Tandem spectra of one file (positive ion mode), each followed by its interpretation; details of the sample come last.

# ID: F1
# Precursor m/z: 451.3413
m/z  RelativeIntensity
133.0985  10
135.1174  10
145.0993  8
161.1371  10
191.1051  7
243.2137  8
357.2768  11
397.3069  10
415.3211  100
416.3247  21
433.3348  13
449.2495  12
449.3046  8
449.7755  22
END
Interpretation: C27H47O5+; most likely C27H46O5 as [M+H]+. No structure assigned. Observed at 6.7 min.
Peak formulas, by exact mass: m/z 415.3211 C27H43O3+ | m/z 397.3069 C27H41O2+ | m/z 357.2768 C24H37O2+ | m/z 191.1051 C12H15O2+

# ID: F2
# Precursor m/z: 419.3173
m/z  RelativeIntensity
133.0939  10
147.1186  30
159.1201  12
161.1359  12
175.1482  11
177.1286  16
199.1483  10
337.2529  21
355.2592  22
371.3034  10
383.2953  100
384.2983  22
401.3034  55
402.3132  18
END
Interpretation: Ion formula C26H43O4+; adduct and structure open. A better scan would help confirm this. Observed at 6.6 min.

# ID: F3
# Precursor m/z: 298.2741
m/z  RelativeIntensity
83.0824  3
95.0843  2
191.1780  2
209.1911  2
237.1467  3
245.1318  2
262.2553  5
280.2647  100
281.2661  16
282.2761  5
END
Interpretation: Ion formula C18H36NO2+; adduct and structure open. A better scan would help confirm this. Observed at 6.4 min.

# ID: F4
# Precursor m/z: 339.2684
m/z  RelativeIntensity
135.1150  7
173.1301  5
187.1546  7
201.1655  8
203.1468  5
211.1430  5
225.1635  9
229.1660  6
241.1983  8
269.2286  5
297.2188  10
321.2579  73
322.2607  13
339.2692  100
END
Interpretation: Tentative composition C24H35O+. Observed at 6.9 min.
Possible structures for C24H34O [M+H]+ (probability): CC=C=C(C)C1CCC2C3CC=C4CC(=O)CCC4(C)C3CCC12C: 0.07 | CC12CCC3C(CCC4CC(=C5C=CC=C5)CCC43C)C1CCC2O: 0.04 | not listed: 0.89
Peak formulas, by exact mass: m/z 339.2692 precursor | m/z 321.2579 C24H33+ | m/z 297.2188 C21H29O+ | m/z 225.1635 C17H21+

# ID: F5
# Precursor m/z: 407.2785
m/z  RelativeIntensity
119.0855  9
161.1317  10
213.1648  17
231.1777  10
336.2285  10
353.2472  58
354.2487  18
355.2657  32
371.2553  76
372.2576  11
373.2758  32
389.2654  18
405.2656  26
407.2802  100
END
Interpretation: C24H39O5+; most likely C24H38O5 as [M+H]+. No structure assigned. Observed at 6.6 min.

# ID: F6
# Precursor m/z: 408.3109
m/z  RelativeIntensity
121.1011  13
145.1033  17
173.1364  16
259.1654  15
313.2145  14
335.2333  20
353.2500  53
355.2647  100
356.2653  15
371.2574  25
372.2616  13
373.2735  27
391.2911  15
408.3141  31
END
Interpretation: Ion formula C24H42NO4+; adduct and structure open. Observed at 6.6 min.

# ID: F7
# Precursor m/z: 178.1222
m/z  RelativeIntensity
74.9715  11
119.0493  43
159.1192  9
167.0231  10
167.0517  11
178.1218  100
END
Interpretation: Tentative composition C11H16NO+. Observed at 6.5 min.
Peak formulas, by exact mass: m/z 178.1218 precursor | m/z 119.0493 C8H7O+

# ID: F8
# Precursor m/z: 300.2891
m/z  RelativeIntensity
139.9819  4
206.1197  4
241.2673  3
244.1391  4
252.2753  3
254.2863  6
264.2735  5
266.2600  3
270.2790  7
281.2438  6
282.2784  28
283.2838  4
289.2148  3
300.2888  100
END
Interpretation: Ion formula C18H38NO2+; adduct and structure open. Observed at 6.7 min.

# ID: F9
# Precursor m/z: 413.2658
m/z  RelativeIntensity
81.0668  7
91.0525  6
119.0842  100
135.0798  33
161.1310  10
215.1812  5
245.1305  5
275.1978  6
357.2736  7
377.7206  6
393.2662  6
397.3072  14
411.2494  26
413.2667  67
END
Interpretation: Tentative composition C24H38NaO4+. Observed at 6.5 min.
Peak formulas, by exact mass: m/z 413.2667 precursor | m/z 357.2736 C22H38NaO2+ | m/z 275.1978 C16H28NaO2+ | m/z 161.1310 C12H17+ | m/z 135.0798 C9H11O+ | m/z 119.0842 C9H11+

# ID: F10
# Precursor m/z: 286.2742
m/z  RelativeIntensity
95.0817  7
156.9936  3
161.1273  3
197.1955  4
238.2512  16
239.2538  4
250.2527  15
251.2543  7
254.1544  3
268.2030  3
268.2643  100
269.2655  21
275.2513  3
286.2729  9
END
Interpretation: Ion formula C17H36NO2+; adduct and structure open. A better scan would help confirm this. Observed at 6.5 min.

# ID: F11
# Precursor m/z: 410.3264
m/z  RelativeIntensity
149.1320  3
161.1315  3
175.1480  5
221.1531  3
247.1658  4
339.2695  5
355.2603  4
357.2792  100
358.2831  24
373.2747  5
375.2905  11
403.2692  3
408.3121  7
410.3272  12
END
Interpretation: Likely ChenoDeoxyCholic acid, CC(CCC(=O)O)C1CCC2C3C(O)CC4CC(O)CCC4(C)C3CCC12C or a close isomer (C24H40O4, [M+NH4]+). Likely class: Steroids and steroid derivatives. Observed at 6.8 min.
Possible structures for C24H40O4 [M+NH4]+ (probability): Deoxycholic acid, CC(CCC(=O)O)C1CCC2C3CCC4CC(O)CCC4(C)C3CC(O)C12C: 0.30 | ChenoDeoxyCholic acid, CC(CCC(=O)O)C1CCC2C3C(O)CC4CC(O)CCC4(C)C3CCC12C: 0.09 | Hyodeoxycholic acid, CC(CCC(=O)O)C1CCC2C3CC(O)C4CC(O)CCC4(C)C3CCC12C: 0.09 | CC(CCC(=O)O)C1CCC2C3CCC4CC(O)CCC4(C)C3C(O)CC12C: 0.05 | not listed: 0.47
Peak formulas, by exact mass: m/z 410.3272 precursor | m/z 357.2792 C24H37O2+ | m/z 175.1480 C13H19+

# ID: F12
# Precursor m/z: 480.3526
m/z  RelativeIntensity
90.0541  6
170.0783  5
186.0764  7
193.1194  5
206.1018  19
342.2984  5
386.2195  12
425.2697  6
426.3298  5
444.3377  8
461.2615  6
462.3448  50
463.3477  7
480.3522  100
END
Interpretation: Tentative composition C24H50NO8+. A better scan would help confirm this. Observed at 6.4 min.

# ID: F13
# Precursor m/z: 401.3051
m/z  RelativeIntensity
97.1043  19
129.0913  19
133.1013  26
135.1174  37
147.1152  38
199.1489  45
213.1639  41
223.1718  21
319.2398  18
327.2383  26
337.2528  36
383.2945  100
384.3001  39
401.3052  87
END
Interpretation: Ion formula C26H41O3+; adduct and structure open. Observed at 6.6 min.

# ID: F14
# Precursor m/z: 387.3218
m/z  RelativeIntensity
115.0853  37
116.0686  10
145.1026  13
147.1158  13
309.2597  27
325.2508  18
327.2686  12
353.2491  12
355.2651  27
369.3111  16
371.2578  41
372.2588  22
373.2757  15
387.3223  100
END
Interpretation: Tentative composition C21H43N2O4+. Observed at 6.4 min.

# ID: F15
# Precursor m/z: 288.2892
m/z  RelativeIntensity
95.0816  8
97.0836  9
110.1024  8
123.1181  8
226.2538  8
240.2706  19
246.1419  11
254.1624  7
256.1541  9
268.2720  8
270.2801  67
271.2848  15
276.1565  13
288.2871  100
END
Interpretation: Tentative composition C17H38NO2+. Observed at 6.7 min.

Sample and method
Sample origin: Mus musculus
MS platform: maXis
Sample metadata: antibiotics: none; strain: C57Bl/6; time: 11 months; treatment: high-fat diet; health: NASH, HCC, no IgA; genotype: Iga knockout; extract: ethanol-water (9:1); method: reverse phase C18, ESI positive, maXis Impact HD; material: feces
Data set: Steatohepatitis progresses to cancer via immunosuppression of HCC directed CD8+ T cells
